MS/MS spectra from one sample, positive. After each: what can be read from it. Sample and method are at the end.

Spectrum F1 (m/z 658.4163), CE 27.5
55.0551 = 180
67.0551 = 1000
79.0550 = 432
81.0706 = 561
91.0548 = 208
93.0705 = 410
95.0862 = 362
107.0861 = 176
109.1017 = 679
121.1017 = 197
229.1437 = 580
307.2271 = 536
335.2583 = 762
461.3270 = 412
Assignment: Ion C34H60NO11+, likely [M+NH4]+ of C34H56O11; structure open. (p = 0.83).

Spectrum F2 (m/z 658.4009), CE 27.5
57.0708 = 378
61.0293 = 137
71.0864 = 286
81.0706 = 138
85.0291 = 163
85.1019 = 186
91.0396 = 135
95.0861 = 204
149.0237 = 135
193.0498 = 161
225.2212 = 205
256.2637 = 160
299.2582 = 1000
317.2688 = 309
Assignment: Best ion formula, uncertain: C30H60NO14+.

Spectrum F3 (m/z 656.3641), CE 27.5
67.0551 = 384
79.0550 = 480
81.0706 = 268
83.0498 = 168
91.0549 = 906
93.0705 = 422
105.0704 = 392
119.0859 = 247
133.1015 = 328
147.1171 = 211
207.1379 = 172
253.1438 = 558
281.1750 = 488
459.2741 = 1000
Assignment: Ion C33H54NO12+, likely [M+NH4]+ of C33H50O12; structure open. (p = 0.96).

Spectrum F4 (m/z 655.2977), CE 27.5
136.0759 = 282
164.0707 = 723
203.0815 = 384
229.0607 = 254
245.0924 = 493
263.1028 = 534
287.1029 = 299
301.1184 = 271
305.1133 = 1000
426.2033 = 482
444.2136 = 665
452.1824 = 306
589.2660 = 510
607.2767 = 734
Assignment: By mass alone: 136.0759 C8H10NO+. Commonly read as 136.0759 (tyrosine immonium), though other structures fit. Formula candidates: C33H43N4O10+ (91% of fragment height).

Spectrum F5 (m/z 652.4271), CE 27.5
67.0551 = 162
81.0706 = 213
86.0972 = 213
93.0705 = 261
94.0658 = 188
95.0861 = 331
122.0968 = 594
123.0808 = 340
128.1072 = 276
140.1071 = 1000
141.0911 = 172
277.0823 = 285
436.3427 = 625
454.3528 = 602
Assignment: By mass alone: 140.1071 C8H14NO+, 123.0808 C8H11O+, 122.0968 C8H12N+.

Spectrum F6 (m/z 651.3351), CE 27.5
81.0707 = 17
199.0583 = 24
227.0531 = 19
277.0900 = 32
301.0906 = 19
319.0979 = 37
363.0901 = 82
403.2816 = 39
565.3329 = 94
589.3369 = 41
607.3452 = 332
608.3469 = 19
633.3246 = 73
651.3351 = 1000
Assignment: No confident match or formula.

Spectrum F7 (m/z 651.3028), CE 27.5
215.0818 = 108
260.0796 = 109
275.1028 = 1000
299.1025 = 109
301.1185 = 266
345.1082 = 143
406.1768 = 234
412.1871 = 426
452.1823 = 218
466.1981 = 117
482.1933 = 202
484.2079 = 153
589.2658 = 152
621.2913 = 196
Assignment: Unknown.

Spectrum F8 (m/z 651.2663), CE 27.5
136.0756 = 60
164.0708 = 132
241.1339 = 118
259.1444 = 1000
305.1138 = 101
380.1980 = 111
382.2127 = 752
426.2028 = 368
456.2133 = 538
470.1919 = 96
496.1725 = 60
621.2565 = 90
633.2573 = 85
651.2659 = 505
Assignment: Formula candidates: C33H39N4O10+ (91% of fragment height).

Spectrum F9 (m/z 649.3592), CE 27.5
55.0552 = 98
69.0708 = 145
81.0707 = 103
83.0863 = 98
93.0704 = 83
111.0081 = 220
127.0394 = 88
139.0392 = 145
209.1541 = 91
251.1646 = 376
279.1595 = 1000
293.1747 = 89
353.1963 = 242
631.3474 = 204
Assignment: By mass alone: 139.0392 C7H7O3+, 127.0394 C6H7O3+, 111.0081 C5H3O3+. Formula candidates: C35H53O11+ (65% of fragment height). Top candidate: [M+H]+ of C35H52O11.

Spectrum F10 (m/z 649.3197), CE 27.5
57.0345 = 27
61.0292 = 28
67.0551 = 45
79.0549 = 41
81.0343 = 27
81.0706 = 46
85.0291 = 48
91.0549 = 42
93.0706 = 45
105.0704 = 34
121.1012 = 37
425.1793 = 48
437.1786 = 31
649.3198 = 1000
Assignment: By mass alone: 93.0706 C7H9+, 85.0291 C4H5O2+, 81.0706 C6H9+. Formula candidates: C38H49O7S+ (72% of fragment height); C32H50NaO12+ (68% of fragment height).

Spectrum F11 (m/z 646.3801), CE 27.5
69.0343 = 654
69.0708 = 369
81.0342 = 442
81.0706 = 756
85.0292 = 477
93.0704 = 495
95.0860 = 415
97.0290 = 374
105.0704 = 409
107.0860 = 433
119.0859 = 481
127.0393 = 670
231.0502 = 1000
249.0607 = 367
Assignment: Best ion formula, uncertain: C32H56NO12+. (p = 0.59).

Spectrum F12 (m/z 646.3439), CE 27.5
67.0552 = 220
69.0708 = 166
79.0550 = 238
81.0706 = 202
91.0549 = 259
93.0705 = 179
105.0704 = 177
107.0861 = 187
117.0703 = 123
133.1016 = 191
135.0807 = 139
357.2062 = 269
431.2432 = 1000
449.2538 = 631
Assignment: Ion C31H52NO13+, likely [M+NH4]+ of C31H48O13; structure open. (p = 0.76).

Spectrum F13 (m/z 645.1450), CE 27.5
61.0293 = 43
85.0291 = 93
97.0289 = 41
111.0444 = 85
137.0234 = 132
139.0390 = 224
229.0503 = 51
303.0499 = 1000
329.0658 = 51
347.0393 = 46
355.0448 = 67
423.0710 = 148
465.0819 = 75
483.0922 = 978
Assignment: Neutral losses: C6H10O5 to 483.0922. Ion C30H29O16+, likely [M+H]+ of C30H28O16; structure open. (p = 0.86).

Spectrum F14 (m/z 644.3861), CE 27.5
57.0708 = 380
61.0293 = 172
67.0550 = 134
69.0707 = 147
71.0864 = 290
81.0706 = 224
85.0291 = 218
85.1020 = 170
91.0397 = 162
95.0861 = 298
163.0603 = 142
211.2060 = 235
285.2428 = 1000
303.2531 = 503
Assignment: Best ion formula, uncertain: C29H58NO14+.

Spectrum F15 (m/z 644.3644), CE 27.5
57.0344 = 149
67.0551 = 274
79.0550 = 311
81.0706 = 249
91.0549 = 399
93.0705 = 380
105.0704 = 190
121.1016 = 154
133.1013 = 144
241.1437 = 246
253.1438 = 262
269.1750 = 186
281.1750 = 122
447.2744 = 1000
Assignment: Best ion formula, uncertain: C32H54NO12+. (p = 0.57).

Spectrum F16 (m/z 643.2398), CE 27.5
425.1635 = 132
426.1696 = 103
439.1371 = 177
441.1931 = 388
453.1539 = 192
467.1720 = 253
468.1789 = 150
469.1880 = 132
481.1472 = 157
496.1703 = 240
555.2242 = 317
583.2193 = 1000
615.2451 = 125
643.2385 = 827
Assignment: Neutral losses: C2H4O2 to 583.2193. Ion C34H35N4O9+, likely [M+H]+ of C34H34N4O9; structure open. (p = 0.79).

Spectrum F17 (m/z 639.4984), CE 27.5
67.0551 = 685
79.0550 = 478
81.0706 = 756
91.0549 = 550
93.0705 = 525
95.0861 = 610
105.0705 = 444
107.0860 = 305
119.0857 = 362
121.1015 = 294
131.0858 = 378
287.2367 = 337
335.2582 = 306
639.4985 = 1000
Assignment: Best ion formula, uncertain: C41H67O5+.

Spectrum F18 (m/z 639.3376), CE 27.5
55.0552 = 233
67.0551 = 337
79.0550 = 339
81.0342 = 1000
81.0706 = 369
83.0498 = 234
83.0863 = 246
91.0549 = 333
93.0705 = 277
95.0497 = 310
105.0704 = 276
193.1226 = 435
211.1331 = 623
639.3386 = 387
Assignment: Best ion formula, uncertain: C33H51O12+. (p = 0.81).

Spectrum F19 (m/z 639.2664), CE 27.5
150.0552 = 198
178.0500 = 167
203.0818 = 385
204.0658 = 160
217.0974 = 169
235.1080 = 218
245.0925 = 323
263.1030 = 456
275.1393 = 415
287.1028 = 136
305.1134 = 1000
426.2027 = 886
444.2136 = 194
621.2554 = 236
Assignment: Formula candidates: C32H39N4O10+ (92% of fragment height).

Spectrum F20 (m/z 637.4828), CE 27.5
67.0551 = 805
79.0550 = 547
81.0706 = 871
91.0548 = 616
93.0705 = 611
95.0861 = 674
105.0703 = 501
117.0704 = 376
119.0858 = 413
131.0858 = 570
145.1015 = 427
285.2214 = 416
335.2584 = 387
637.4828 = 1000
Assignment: Best ion formula, uncertain: C41H65O5+.

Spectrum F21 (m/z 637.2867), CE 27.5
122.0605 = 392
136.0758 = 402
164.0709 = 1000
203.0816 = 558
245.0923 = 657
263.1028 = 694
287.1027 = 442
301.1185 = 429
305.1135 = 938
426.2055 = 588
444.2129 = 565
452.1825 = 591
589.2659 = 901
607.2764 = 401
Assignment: Ion C33H41N4O9+, likely [M+H]+ of C33H40N4O9; structure open. (p = 0.82).

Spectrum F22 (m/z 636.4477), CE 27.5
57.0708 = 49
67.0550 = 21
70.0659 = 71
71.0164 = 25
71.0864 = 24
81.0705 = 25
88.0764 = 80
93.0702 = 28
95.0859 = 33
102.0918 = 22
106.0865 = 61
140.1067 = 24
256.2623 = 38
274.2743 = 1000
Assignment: By mass alone: 106.0865 C4H12NO2+, 88.0764 C4H10NO+.

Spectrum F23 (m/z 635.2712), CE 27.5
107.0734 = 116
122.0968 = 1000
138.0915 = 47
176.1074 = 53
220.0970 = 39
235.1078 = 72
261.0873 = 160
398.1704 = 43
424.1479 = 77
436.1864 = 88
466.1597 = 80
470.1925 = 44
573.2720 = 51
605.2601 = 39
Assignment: Best ion formula, uncertain: C33H39N4O9+. The call may need more than this one scan. (p = 0.53).

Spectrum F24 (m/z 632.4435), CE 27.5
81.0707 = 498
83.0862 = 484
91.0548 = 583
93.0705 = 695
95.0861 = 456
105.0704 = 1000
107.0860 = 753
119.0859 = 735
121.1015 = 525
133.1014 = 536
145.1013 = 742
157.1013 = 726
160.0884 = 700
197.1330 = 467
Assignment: By mass alone: 145.1013 C11H13+, 107.0860 C8H11+, 105.0704 C8H9+. Formula candidates: C37H63NO5P+ (87% of fragment height).

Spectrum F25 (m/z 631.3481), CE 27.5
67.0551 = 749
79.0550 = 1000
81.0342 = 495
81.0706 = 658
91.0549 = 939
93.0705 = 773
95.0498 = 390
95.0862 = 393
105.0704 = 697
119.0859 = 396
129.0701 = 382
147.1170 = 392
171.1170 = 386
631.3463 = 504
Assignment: Best ion formula, uncertain: C35H51O10+. (p = 0.63).

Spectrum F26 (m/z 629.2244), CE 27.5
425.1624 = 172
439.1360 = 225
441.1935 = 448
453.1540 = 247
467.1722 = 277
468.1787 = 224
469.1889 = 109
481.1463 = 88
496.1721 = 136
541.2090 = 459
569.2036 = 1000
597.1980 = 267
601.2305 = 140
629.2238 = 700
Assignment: Neutral losses: CO to 601.2305, C2H4O2 to 569.2036, C6H10O5 to 467.1722. Best ion formula, uncertain: C33H33N4O9+. (p = 0.59).

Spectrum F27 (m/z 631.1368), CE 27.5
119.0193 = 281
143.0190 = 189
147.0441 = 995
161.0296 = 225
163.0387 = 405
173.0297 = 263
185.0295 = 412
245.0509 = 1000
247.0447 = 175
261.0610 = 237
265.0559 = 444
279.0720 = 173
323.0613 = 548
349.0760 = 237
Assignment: No annotation.

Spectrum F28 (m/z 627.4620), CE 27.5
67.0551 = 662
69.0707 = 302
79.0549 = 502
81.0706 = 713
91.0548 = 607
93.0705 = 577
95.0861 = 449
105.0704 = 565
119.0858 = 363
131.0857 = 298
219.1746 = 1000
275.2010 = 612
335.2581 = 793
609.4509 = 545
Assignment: Best ion formula, uncertain: C39H63O6+.

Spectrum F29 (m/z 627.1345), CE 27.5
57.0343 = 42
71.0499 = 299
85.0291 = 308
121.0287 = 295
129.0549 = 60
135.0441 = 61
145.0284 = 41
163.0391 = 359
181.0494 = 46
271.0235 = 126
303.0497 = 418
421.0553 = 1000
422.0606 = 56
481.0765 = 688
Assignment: Neutral losses: C6H10O4 to 481.0765. Ion C30H27O15+, likely [M+H]+ of C30H26O15; structure open.

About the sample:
Species named by the depositors: Nephrolepis auriculata
MS platform: Q Exactive
Project: Reference metabolome of Nephrolepis auriculata, several tissues, redundant spectra removed
